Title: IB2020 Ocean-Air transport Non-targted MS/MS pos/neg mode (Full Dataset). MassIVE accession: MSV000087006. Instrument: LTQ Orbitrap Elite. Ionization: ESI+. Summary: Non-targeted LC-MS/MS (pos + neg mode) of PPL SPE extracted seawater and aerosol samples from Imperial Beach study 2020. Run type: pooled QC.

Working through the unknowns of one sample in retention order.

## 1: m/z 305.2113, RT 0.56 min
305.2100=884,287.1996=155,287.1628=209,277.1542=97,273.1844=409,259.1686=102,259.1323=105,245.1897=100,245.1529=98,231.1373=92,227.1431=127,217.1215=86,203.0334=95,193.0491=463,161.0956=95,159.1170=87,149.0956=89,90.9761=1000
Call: The ion is C19H29O3+.

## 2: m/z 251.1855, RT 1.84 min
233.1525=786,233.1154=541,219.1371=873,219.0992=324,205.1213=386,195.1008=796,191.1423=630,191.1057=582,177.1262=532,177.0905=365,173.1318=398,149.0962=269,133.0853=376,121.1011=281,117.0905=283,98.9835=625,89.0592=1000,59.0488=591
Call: Tentatively Tetraethyleneglycol monobutyl ether, CCCCOCCOCCOCCOCCO or a related isomer (C12H26O5, [M+H]+).

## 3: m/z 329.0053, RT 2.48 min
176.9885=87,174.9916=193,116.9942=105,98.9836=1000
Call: Ranked ion formulas (unconfirmed): C6H11N4O8P2+ (59% of fragment height).

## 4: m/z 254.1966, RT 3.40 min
238.0611=116,236.1275=220,222.1485=206,222.0748=249,209.1377=333 (C9H21O5+),194.1180=236,194.0798=275,177.0887=118,169.0059=160,133.0850=223 (C6H13O3+),117.0543=1000 (C5H9O3+),106.9596=129,103.0749=739 (C5H11O2+),92.0217=125,89.0588=124 (C4H9O2+),73.0405=135,63.9078=134,53.0166=150
Call: Tentative composition C11H28NO5+. This ion alone may not settle the call.

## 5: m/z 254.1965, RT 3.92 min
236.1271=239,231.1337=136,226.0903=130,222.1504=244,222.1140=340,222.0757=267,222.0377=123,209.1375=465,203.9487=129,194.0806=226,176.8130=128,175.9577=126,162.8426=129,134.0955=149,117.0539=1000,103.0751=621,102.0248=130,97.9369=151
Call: Precursor loses C2H7N to 209.1375.

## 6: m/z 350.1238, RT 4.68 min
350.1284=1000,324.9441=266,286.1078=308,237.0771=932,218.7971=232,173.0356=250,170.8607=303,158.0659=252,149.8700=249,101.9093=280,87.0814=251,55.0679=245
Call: Tentative composition C17H20NO7+. This ion alone may not settle the call.

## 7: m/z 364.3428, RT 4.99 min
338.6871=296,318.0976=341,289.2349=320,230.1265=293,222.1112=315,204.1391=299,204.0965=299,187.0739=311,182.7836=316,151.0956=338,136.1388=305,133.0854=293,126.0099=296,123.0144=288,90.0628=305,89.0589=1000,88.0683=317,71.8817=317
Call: Tentative composition C20H46NO4+. This scan alone may not settle the call.

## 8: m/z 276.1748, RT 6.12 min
276.1744=1000 (C20H22N+ (precursor)),258.1516=15,253.0831=64,244.0969=15,244.0512=21,233.1303=19,231.1158=252 (C18H15+),217.1948=21,216.0925=41 (C17H12+•),205.0996=35 (C16H13+),191.0838=43,168.9901=60,132.1530=13,113.8995=13,110.8442=14,84.0799=30 (C5H10N+),73.9068=15,58.0649=22 (C3H8N+)
Call: Tentatively cyclobenzaprine, CN(C)CCC=C1c2ccccc2C=Cc2ccccc21 (C20H21N, [M+H]+).
Candidates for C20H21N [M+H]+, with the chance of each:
cyclobenzaprine, CN(C)CCC=C1c2ccccc2C=Cc2ccccc21, p=67%
not listed, p=33%

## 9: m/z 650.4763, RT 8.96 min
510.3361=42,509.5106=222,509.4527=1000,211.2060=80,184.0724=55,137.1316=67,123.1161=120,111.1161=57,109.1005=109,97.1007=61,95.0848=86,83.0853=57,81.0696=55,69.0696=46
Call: The ion is C34H69NO8P+.

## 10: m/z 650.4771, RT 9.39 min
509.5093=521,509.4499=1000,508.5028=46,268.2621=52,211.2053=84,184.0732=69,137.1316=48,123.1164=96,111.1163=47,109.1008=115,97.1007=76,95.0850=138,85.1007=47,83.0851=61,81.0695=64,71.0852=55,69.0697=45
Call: The ion is C34H69NO8P+.

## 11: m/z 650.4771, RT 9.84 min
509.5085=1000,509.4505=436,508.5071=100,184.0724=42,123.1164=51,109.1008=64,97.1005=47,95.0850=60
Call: The ion is C34H69NO8P+.

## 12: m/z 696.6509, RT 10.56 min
311.2935=1000 (C20H39O2+)
Call: Tentative composition C43H86NO5+.
Candidates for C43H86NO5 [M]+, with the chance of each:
2-hydroxyethyl-methyl-bis(2-octadecanoyloxyethyl)azanium, CCCCCCCCCCCCCCCCCC(=O)OCC[N+](C)(CCO)CCOC(=O)CCCCCCCCCCCCCCCCC, p=18%
not listed, p=82%

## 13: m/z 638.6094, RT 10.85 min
638.6056=54 (C40H80NO4+ (precursor)),312.2970=144,311.2936=1000 (C20H39O2+),284.2658=126,283.2625=971 (C18H35O2+)
Call: Tentative composition C40H80NO4+.

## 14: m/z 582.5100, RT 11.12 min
466.5017=75,315.3288=47,311.2938=124 (C20H39O2+),310.7349=47,295.3208=46,283.2622=1000 (C18H35O2+),280.3350=47,255.2311=970 (C16H31O2+),227.2008=122,145.1908=45,131.9178=43,103.8693=42,101.9486=51,92.1298=46,84.1166=72,74.8921=44
Call: Tentative composition C35H68NO5+.

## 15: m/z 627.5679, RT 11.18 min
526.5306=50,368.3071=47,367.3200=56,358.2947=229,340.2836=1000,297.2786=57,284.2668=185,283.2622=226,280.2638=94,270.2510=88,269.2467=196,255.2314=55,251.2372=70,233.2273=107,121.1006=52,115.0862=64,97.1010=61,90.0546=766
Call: Low-mass fragments fit 121.1006 C9H13+, 115.0862 C5H11N2O+, 97.1010 C7H13+, 90.0546 C3H8NO2+. Ranked ion formulas (unconfirmed): C37H75N2O5+ (72% of fragment height).

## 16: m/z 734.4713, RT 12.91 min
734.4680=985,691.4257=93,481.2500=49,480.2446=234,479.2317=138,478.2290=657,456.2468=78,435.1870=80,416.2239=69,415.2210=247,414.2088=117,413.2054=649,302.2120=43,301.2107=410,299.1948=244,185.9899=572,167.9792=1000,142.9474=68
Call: No confident match or formula.

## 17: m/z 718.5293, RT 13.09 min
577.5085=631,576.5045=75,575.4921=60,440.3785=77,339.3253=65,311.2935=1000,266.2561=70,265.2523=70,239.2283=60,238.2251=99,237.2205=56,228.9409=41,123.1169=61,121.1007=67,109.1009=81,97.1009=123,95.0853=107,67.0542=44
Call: Low-mass fragments fit 121.1007 C9H13+, 109.1009 C8H13+, 97.1009 C7H13+, 95.0853 C7H11+.

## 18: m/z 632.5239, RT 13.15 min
632.5194=1000 (C37H71NNaO5+ (precursor)),390.2960=24 (C22H41NNaO3+),376.2779=20,363.2682=21,362.2656=235 (C20H37NNaO3+),355.3365=12,354.3356=117 (C22H44NO2+),326.3044=195 (C20H40NO2+),283.2623=17 (C18H35O2+),265.2703=17,264.2677=30 (C18H34N+)
Call: Ion C37H71NNaO5+, likely [M+Na]+ of C37H71NO5; structure open. This scan alone may not settle the call.
Candidates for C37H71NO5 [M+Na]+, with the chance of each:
2-(9-heptadecanoyloxyoctadecanoylamino)acetic acid, CCCCCCCCCCCCCCCCC(=O)OC(CCCCCCCCC)CCCCCCCC(=O)NCC(=O)O, p=38%
CC(C)CCCCCCCCCCCCCC(=O)OC(CCCCCCCCCCCCC(C)C)CC(=O)NCC(=O)O (in silico), p=3%
not listed, p=59%

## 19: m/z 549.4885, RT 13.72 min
549.4849=291 (C35H65O4+ (precursor)),237.2206=279 (C16H29O+),149.1318=199 (C11H17+),137.1320=217 (C10H17+),135.1162=456 (C10H15+),123.1162=410 (C9H15+),121.1006=493 (C9H13+),111.1161=225 (C8H15+),109.1006=628 (C8H13+),97.1005=488 (C7H13+),95.0849=1000 (C7H11+),85.1006=423 (C6H13+),83.0850=597 (C6H11+),81.0693=672 (C6H9+),71.0850=436 (C5H11+),69.0694=393 (C5H9+),67.0537=306 (C5H7+),57.0695=268 (C4H9+)
Call: Ion C35H65O4+, likely [M+H-H2O]+ of C35H66O5; structure open. Likely class: Glycerolipids.

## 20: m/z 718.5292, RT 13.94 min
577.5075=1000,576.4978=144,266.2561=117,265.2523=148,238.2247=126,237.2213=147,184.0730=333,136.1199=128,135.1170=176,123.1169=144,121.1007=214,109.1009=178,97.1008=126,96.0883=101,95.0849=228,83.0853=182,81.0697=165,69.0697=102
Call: Precursor loses C2H8NO4P to 577.5075. Low-mass fragments fit 123.1169 C9H15+, 121.1007 C9H13+, 109.1009 C8H13+, 97.1008 C7H13+, 95.0849 C7H11+, 83.0853 C6H11+, 81.0697 C6H9+, 69.0697 C5H9+.
